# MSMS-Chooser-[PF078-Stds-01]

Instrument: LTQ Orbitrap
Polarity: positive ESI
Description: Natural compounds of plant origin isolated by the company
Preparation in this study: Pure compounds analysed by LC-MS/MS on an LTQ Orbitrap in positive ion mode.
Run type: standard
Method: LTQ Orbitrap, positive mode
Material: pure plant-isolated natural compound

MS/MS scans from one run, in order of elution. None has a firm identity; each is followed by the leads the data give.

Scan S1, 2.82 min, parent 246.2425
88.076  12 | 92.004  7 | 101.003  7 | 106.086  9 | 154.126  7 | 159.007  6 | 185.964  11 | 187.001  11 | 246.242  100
Fragment formulas: 106.086 C4H12NO2+, 88.076 C4H10NO+. Composition C14H32NO2+; not identified further.

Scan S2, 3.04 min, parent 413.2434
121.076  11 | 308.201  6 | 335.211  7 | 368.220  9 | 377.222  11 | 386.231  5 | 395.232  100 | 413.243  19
Losses from the precursor: H2O to 395.232, 2 H2O to 377.222. Fragments: 395.232 C24H31N2O3+, 377.222 C24H29N2O2+, 121.076 C7H9N2+. Ion formula probably C24H33N2O4+.

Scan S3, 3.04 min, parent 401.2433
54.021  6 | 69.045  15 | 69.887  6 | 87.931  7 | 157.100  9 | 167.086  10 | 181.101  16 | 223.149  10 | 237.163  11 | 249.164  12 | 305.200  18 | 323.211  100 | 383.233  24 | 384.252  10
Losses from the precursor: H2O to 383.233. Low-mass fragments fit 69.045 C3H5N2+. Candidate ion formulas, none certain: C23H33N2O4+ 0.77. Top candidate: [M+H]+ of C23H32N2O4.

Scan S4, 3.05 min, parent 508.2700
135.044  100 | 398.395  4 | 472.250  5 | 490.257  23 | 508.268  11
Losses from the precursor: H2O to 490.257. Candidate ion formulas, none certain: C30H38NO6+ 0.76; C25H43NNaO6S+ 0.21.

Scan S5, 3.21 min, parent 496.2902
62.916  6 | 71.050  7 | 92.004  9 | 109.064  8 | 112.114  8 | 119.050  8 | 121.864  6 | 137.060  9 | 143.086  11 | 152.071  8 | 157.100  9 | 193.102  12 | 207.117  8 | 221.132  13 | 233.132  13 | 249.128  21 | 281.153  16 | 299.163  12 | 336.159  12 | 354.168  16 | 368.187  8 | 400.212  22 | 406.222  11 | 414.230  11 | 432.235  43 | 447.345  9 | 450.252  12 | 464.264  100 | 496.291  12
Losses from the precursor: CH4O to 464.264. Fragments: 464.264 C25H38NO7+, 432.235 C24H34NO6+, 400.212 C23H30NO5+. Ion formula probably C26H42NO8+.

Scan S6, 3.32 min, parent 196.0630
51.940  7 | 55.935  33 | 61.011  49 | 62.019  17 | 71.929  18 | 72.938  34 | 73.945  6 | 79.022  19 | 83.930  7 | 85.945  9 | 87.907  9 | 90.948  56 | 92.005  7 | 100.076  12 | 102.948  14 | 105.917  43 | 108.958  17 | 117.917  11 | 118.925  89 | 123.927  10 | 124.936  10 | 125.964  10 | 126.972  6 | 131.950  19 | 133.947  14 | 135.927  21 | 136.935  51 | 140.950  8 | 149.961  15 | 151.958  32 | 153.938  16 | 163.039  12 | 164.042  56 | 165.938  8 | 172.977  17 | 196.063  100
Ion formula probably C6H14NO4S+. This spectrum alone may not be enough to confirm it. Some main peaks are unassigned, so the spectrum may be mixed.

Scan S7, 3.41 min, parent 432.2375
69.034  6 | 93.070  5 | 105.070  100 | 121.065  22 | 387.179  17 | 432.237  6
Losses from the precursor: C2H7N to 387.179. Fragments: 387.179 C22H27O6+, 121.065 C8H9O+, 105.070 C8H9+, 69.034 C4H5O+. Ion formula probably C24H34NO6+.

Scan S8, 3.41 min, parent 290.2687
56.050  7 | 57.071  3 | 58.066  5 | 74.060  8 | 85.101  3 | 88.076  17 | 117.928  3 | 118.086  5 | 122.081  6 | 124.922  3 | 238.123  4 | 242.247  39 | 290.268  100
Main product ions: 242.247 C15H32NO+, 122.081 C4H12NO3+, 88.076 C4H10NO+, 74.060 C3H8NO+, 58.066 C3H8N+, 56.050 C3H6N+. Ion C16H36NO3+, likely [M+H]+ of C16H35NO3; structure open.
Chance of each structure for C16H35NO3 [M+H]+: N,N-bis(2-hydroxyethyl)dodecan-1-amine oxide, CCCCCCCCCCCC[N+]([O-])(CCO)CCO, p=49%; something else, p=51%

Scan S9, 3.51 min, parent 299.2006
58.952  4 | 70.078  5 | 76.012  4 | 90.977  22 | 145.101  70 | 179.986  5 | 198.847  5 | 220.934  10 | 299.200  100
Ion formula probably C20H27O2+.

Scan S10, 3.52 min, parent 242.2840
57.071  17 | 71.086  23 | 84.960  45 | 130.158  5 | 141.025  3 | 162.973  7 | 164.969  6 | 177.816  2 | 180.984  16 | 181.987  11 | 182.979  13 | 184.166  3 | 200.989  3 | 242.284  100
Main product ions: 130.158 C8H20N+, 71.086 C5H11+, 57.071 C4H9+. Composition C16H36N+; not identified further.

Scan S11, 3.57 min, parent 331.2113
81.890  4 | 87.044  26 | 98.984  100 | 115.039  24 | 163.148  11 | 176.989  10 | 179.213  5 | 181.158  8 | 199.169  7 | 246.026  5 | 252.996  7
Low-mass fragments fit 163.148 C12H19+, 115.039 C5H7O3+, 87.044 C4H7O2+.

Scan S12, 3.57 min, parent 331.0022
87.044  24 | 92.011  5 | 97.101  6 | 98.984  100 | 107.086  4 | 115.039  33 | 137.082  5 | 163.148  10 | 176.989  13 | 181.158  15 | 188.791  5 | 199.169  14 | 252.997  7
Low-mass fragments fit 115.039 C5H7O3+, 97.101 C7H13+, 87.044 C4H7O2+.

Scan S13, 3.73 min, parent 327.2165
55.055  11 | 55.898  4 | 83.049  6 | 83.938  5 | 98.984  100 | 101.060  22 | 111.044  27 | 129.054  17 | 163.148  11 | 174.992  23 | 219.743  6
Ion formula probably C18H31O5+. Another ion of the same compound would help confirm this. Some main peaks are unassigned, so the spectrum may be mixed.

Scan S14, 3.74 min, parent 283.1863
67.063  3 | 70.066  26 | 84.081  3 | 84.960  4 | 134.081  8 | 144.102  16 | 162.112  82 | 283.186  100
Main product ions: 162.112 C7H16NO3+, 144.102 C7H14NO2+, 134.081 C5H12NO3+, 70.066 C4H8N+. [M+H]+ of C11H26N2O6, probably Bis-tris propane, OCC(CO)(CO)NCCCNC(CO)(CO)CO.
Chance of each structure for C11H26N2O6 [M+H]+: Bis-tris propane, OCC(CO)(CO)NCCCNC(CO)(CO)CO, p=72%; something else, p=28%

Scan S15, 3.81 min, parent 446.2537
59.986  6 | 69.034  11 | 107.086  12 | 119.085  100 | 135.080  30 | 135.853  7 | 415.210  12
Losses from the precursor: CH5N to 415.210. Assigned ions: 135.080 C9H11O+, 119.085 C9H11+, 107.086 C8H11+. Ion C25H36NO6+, likely [M+NH4]+ of C25H32O6; structure open.
Chance of each structure for C25H32O6 [M+NH4]+: Cc1ccc(C2OC(C(O)CO)C3OC(c4ccc(C)c(C)c4)OC(C)C3O2)cc1C, p=13%; Cc1ccc(C2OC3COC(c4ccc(C(C)C)cc4)OC3C(C(O)CO)O2)cc1C, p=9%; Cc1ccc(C2OCC3OC(c4ccc(C(C)C)cc4)OC(C(O)CO)C3O2)cc1C, p=5%; something else, p=73%

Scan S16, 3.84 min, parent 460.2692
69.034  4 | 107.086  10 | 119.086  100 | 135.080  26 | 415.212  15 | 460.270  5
Losses from the precursor: C2H7N to 415.212. Candidate ion formulas, none certain: C26H38NO6+ 0.60. Under C26H38NO6+: main product ions: 415.212 C24H31O6+, 135.080 C9H11O+, 119.086 C9H11+. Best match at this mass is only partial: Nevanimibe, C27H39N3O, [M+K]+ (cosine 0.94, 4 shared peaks).
